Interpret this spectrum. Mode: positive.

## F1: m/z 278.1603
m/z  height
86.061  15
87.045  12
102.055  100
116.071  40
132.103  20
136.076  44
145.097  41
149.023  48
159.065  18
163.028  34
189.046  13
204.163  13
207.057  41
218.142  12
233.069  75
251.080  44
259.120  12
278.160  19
Mass differences fit C6H10O4 to 132.103. By mass alone: 145.097 C6H13N2O2+, 116.071 C5H10NO2+, 102.055 C4H8NO2+. No formula scored well. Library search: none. RT = 36 s

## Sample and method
Listed for the study as a whole: Homo sapiens, environmental samples
MS platform: Orbitrap (Q-Exactive)
Study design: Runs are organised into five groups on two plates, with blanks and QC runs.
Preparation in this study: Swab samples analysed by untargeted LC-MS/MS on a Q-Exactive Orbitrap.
Material: swab
